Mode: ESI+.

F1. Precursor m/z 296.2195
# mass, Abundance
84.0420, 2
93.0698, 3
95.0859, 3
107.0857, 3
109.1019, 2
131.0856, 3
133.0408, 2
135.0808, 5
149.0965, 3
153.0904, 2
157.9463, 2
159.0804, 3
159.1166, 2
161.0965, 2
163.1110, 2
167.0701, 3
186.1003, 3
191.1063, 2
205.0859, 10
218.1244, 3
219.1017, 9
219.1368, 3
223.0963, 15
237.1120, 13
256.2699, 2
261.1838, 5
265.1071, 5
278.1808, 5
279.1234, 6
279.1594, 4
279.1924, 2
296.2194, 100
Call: Tentative composition C15H31NNaO3+. Another ion of the same compound would help confirm this. tR 563 s.

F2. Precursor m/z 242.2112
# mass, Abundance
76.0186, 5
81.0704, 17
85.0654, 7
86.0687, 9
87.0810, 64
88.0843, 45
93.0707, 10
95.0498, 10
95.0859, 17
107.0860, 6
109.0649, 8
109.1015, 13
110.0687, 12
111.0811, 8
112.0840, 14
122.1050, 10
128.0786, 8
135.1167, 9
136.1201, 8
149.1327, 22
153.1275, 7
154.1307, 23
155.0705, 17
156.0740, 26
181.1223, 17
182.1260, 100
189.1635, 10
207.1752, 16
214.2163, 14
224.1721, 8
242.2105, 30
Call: Tentative composition C14H28NO2+. tR 563 s.

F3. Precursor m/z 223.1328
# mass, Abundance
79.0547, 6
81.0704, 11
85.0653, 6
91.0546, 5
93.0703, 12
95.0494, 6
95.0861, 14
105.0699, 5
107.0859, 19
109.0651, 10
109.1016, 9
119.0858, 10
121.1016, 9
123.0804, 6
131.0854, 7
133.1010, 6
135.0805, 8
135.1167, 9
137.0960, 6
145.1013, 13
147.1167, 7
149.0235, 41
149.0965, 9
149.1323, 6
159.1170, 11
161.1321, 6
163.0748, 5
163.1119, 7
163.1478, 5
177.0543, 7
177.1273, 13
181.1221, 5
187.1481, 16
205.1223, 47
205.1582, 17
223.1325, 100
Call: Likely formula C13H18O3 ([M+H]+, ion C13H19O3+). tR 565 s.
Annotated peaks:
- 79.0547 C6H7+
- 81.0704 C6H9+
- 85.0653 C5H9O+
- 91.0546 C7H7+
- 93.0703 C7H9+
- 95.0494 C6H7O+
- 95.0861 C7H11+
- 105.0699 C8H9+
- 107.0859 C8H11+
- 109.0651 C7H9O+
- 109.1016 C8H13+
- 119.0858 C9H11+
- 121.1016 C9H13+
- 123.0804 C8H11O+
- 131.0854 C10H11+
- 133.1010 C10H13+
- 135.0805 C9H11O+
- 135.1167 C10H15+
- 137.0960 C9H13O+
- 145.1013 C11H13+
- 147.1167 C11H15+
- 149.0965 C10H13O+
- 149.1323 C11H17+
- 159.1170 C12H15+
- 161.1321 C12H17+
- 163.1119 C11H15O+
- 177.1273 C12H17O+
- 181.1221 C11H17O2+
- 205.1223 C13H17O2+
- 223.1325 C13H19O3+ (precursor)

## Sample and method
Source given for the study: environmental samples
Mass spectrometer: Q Exactive
Preparation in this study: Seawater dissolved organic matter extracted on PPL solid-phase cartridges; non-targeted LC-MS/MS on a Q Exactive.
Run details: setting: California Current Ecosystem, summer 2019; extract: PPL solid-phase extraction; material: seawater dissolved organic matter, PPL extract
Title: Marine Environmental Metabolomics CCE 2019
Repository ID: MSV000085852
